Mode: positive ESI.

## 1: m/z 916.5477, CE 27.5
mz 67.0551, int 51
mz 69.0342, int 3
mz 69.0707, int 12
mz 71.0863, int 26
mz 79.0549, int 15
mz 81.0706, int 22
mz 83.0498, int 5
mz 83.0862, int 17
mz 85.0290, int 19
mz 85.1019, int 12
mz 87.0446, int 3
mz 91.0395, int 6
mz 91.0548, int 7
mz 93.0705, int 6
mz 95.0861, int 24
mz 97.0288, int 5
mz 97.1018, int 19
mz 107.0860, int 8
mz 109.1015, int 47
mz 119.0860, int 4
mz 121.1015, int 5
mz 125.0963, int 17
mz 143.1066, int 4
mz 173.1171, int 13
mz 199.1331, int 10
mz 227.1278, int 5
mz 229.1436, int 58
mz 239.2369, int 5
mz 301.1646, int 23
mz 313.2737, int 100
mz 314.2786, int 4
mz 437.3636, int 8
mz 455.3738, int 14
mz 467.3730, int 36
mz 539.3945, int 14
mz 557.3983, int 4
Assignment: Fragments with one fitting formula: 173.1171 C9H17O3+, 125.0963 C8H13O+, 109.1015 C8H13+, 107.0860 C8H11+, 97.1018 C7H13+, 97.0288 C5H5O2+, 95.0861 C7H11+, 91.0548 C7H7+, 91.0395 C3H7O3+.

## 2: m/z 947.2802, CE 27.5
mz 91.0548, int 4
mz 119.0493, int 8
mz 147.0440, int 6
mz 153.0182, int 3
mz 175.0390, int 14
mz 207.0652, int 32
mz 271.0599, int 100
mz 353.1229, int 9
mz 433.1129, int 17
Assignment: Ion formula probably C44H51O23+. Likely class: Flavonoids. (p = 0.84).
Annotated peaks: 433.1129 C21H21O10+ | 353.1229 C17H21O8+ | 271.0599 C15H11O5+ | 207.0652 C11H11O4+ | 175.0390 C10H7O3+ | 147.0440 C9H7O2+ | 119.0493 C8H7O+

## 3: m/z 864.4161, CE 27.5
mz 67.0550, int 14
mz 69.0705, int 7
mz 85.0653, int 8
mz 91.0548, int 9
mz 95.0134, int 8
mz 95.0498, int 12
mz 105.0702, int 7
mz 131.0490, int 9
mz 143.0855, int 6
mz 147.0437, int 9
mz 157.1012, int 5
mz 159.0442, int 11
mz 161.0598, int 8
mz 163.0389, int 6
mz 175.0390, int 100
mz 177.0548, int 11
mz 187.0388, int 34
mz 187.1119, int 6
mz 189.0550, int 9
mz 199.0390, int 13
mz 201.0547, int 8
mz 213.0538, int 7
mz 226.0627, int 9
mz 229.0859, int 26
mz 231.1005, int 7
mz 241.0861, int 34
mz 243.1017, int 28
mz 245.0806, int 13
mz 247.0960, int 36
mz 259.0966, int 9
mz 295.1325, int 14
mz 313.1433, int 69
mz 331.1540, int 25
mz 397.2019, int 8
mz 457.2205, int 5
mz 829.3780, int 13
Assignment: Fragments with one fitting formula: 157.1012 C12H13+, 143.0855 C11H11+, 131.0490 C9H7O+, 105.0702 C8H9+, 95.0498 C6H7O+, 91.0548 C7H7+, 85.0653 C5H9O+.

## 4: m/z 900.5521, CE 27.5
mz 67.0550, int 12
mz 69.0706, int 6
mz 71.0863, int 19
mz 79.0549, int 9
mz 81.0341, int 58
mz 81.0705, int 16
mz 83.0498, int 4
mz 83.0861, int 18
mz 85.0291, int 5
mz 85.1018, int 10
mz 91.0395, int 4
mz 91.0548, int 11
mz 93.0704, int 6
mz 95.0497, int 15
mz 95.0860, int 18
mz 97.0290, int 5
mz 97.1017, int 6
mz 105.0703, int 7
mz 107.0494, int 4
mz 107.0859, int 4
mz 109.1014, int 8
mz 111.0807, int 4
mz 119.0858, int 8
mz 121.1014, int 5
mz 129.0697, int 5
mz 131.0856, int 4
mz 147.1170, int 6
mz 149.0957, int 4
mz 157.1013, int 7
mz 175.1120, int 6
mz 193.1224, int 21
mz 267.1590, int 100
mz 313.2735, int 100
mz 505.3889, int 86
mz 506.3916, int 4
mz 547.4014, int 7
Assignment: Fragments with one fitting formula: 157.1013 C12H13+, 147.1170 C11H15+, 129.0697 C10H9+, 119.0858 C9H11+, 109.1014 C8H13+, 105.0703 C8H9+, 97.1017 C7H13+, 97.0290 C5H5O2+, 95.0860 C7H11+, 95.0497 C6H7O+, 93.0704 C7H9+, 91.0548 C7H7+.

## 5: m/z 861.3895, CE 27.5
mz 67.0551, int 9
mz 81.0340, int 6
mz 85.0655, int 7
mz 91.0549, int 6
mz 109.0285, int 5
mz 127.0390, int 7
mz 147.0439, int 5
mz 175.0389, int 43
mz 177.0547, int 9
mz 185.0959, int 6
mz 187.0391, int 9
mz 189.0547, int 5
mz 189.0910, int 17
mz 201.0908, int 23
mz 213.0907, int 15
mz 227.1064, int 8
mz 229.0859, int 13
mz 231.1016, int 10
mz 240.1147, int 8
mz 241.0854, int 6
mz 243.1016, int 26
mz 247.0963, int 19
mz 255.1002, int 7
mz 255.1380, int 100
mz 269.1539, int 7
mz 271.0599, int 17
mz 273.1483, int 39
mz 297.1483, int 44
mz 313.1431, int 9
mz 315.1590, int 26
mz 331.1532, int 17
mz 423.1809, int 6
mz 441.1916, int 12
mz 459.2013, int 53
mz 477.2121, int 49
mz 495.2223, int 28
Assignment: Fragments with one fitting formula: 127.0390 C6H7O3+, 109.0285 C6H5O2+, 81.0340 C5H5O+.

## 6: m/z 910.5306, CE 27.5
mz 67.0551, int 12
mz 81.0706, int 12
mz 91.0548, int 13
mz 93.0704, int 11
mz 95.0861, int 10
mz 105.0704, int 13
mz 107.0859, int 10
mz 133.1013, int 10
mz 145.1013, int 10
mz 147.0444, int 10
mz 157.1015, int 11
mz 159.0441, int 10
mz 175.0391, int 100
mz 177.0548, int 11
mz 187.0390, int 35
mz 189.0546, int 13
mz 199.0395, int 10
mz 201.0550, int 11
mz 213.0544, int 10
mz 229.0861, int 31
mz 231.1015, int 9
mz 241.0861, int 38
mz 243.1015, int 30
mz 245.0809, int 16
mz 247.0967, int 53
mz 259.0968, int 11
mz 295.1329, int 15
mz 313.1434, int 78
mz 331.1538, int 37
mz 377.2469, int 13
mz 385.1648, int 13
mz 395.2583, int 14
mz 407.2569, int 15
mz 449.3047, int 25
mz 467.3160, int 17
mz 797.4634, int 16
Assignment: Fragments with one fitting formula: 157.1015 C12H13+, 145.1013 C11H13+, 133.1013 C10H13+, 107.0859 C8H11+, 105.0704 C8H9+, 95.0861 C7H11+, 93.0704 C7H9+, 91.0548 C7H7+.

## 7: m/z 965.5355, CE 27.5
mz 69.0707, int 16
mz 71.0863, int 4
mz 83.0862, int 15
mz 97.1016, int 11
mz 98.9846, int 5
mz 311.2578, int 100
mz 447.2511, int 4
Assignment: Ion formula probably C44H87O18P2+. (p = 0.69).
Annotated peaks: 447.2511 C22H40O7P+ | 311.2578 C19H35O3+ | 98.9846 H4O4P+ | 97.1016 C7H13+ | 83.0862 C6H11+ | 71.0863 C5H11+ | 69.0707 C5H9+

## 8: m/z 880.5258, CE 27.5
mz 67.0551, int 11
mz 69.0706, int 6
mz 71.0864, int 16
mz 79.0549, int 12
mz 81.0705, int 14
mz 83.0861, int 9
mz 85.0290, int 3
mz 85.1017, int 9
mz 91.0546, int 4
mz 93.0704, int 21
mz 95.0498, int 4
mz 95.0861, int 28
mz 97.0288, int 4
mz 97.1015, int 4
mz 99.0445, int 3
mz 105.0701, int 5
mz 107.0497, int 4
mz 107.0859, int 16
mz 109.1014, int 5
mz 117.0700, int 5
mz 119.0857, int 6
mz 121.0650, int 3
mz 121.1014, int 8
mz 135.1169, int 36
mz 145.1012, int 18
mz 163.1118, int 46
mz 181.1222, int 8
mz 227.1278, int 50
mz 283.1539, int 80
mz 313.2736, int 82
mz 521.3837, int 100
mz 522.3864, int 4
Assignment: C43H78NO17+; most likely C43H74O17 as [M+NH4]+. No structure assigned. (p = 0.76).
Annotated peaks: 521.3837 C31H53O6+ | 313.2736 C19H37O3+ | 283.1539 C15H23O5+ | 227.1278 C12H19O4+ | 181.1222 C11H17O2+ | 163.1118 C11H15O+ | 145.1012 C11H13+ | 135.1169 C10H15+ | 121.1014 C9H13+ | 119.0857 C9H11+ | 117.0700 C9H9+ | 109.1014 C8H13+ | 107.0859 C8H11+ | 107.0497 C7H7O+ | 105.0701 C8H9+ | 95.0861 C7H11+ | 93.0704 C7H9+ | 85.1017 C6H13+ | 83.0861 C6H11+ | 81.0705 C6H9+ | 79.0549 C6H7+ | 71.0864 C5H11+ | 69.0706 C5H9+ | 67.0551 C5H7+

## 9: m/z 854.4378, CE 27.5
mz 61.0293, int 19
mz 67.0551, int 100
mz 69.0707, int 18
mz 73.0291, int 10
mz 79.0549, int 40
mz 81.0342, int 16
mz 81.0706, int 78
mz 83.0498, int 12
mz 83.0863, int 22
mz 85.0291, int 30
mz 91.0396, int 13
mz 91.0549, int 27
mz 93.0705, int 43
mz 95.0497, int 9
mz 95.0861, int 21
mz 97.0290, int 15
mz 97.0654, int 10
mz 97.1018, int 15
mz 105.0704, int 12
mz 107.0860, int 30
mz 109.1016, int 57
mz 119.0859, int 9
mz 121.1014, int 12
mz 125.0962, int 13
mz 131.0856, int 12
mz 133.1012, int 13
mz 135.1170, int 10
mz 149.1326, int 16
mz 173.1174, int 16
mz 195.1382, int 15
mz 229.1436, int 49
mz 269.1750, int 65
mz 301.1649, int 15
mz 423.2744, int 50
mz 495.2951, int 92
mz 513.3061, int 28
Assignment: Fragments with one fitting formula: 173.1174 C9H17O3+, 149.1326 C11H17+, 135.1170 C10H15+, 133.1012 C10H13+, 131.0856 C10H11+, 125.0962 C8H13O+, 121.1014 C9H13+, 119.0859 C9H11+, 109.1016 C8H13+, 107.0860 C8H11+, 105.0704 C8H9+, 97.1018 C7H13+, 97.0654 C6H9O+, 97.0290 C5H5O2+, 95.0861 C7H11+, 95.0497 C6H7O+, 93.0705 C7H9+, 91.0396 C3H7O3+.

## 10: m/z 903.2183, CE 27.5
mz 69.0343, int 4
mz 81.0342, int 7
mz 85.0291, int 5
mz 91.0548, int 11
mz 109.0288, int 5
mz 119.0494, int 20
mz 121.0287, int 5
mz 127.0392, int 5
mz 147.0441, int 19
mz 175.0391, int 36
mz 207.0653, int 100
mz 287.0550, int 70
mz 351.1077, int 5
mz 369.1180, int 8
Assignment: Ion formula probably C41H43O23+. Likely class: Flavonoids. (p = 0.87).
Annotated peaks: 369.1180 C17H21O9+ | 351.1077 C17H19O8+ | 287.0550 C15H11O6+ | 207.0653 C11H11O4+ | 175.0391 C10H7O3+ | 147.0441 C9H7O2+ | 127.0392 C6H7O3+ | 121.0287 C7H5O2+ | 119.0494 C8H7O+ | 109.0288 C6H5O2+ | 91.0548 C7H7+ | 85.0291 C4H5O2+ | 81.0342 C5H5O+ | 69.0343 C4H5O+

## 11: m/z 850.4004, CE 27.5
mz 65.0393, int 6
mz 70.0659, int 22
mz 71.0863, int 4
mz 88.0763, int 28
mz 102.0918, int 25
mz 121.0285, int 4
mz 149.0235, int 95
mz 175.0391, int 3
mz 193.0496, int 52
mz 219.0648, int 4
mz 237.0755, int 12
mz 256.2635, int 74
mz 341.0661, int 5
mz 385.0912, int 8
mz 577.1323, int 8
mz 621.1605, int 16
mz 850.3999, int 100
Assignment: Fragments with one fitting formula: 102.0918 C5H12NO+, 88.0763 C4H10NO+.

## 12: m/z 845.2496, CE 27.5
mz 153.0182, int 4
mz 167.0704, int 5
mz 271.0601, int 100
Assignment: Ion formula probably C40H45O20+. (p = 0.78).
Annotated peaks: 271.0601 C15H11O5+ | 167.0704 C9H11O3+

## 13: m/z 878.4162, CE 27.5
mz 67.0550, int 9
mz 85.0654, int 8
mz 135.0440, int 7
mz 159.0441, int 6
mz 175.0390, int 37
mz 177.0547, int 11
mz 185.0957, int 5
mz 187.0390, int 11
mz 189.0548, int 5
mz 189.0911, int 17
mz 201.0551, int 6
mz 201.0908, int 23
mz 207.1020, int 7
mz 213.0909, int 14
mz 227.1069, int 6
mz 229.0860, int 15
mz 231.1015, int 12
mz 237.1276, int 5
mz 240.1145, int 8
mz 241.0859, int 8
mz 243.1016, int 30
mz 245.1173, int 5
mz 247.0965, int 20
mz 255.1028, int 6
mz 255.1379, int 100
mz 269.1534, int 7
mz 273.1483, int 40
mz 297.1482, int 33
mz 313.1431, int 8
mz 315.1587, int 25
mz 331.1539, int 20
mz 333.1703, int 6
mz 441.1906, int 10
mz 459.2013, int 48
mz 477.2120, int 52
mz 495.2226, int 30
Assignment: Fragments with one fitting formula: 85.0654 C5H9O+.

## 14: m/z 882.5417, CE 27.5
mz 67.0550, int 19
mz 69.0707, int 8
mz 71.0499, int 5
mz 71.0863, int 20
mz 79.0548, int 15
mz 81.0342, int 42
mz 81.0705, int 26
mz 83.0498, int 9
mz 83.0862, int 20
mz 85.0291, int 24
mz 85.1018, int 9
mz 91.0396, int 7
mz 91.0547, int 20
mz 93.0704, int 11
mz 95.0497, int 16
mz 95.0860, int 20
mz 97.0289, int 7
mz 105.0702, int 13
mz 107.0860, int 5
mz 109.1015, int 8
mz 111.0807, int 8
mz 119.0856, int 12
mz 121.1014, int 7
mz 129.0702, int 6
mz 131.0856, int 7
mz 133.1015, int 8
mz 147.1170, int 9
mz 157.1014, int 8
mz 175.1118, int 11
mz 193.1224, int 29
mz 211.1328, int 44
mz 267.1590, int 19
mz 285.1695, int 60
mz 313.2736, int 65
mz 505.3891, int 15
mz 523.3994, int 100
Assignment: C43H80NO17+; most likely C43H76O17 as [M+NH4]+. No structure assigned. (p = 0.81).
Annotated peaks: 523.3994 C31H55O6+ | 505.3891 C31H53O5+ | 313.2736 C19H37O3+ | 285.1695 C15H25O5+ | 267.1590 C15H23O4+ | 211.1328 C12H19O3+ | 193.1224 C12H17O2+ | 175.1118 C12H15O+ | 157.1014 C12H13+ | 147.1170 C11H15+ | 133.1015 C10H13+ | 131.0856 C10H11+ | 129.0702 C10H9+ | 121.1014 C9H13+ | 119.0856 C9H11+ | 111.0807 C7H11O+ | 109.1015 C8H13+ | 107.0860 C8H11+ | 105.0702 C8H9+ | 97.0289 C5H5O2+ | 95.0860 C7H11+ | 95.0497 C6H7O+ | 93.0704 C7H9+ | 91.0547 C7H7+ | 91.0396 C3H7O3+ | 85.1018 C6H13+ | 85.0291 C4H5O2+ | 83.0862 C6H11+ | 83.0498 C5H7O+ | 81.0705 C6H9+ | 81.0342 C5H5O+ | 79.0548 C6H7+ | 71.0863 C5H11+ | 71.0499 C4H7O+ | 69.0707 C5H9+ | 67.0550 C5H7+

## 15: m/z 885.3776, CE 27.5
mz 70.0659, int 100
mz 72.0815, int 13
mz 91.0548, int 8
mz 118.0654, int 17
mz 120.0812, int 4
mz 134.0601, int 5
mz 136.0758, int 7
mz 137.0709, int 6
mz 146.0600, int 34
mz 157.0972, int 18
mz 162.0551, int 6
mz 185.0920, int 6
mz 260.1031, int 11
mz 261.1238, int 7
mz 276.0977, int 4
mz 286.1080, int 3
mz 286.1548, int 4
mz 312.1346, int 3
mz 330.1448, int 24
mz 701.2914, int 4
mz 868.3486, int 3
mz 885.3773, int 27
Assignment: Fragments with one fitting formula: 157.0972 C7H13N2O2+, 137.0709 C7H9N2O+, 136.0758 C8H10NO+, 118.0654 C8H8N+, 91.0548 C7H7+.

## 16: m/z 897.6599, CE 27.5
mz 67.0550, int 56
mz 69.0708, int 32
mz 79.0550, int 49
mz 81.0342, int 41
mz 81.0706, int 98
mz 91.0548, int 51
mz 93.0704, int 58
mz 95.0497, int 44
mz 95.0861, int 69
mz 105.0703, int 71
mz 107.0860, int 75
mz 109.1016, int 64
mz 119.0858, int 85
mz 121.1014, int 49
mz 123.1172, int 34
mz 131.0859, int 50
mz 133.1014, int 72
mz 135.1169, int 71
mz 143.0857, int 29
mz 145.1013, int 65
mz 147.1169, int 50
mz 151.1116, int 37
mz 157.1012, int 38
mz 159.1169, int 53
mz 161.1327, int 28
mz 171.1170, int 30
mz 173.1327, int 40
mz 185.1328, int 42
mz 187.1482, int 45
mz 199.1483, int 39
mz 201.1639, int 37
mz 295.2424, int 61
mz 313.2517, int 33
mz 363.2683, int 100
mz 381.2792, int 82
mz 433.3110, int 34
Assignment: Fragments with one fitting formula: 173.1327 C13H17+, 171.1170 C13H15+, 161.1327 C12H17+, 159.1169 C12H15+, 157.1012 C12H13+, 151.1116 C10H15O+, 147.1169 C11H15+, 145.1013 C11H13+, 143.0857 C11H11+, 135.1169 C10H15+, 133.1014 C10H13+, 131.0859 C10H11+, 123.1172 C9H15+, 121.1014 C9H13+, 119.0858 C9H11+, 109.1016 C8H13+, 107.0860 C8H11+, 105.0703 C8H9+, 95.0861 C7H11+, 95.0497 C6H7O+, 93.0704 C7H9+, 91.0548 C7H7+. Commonly read as 91.0548 (benzyl or tropylium), though other structures fit.

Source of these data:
Study organism: Citrus trifoliata
Mass spectrometer: Q Exactive
Project: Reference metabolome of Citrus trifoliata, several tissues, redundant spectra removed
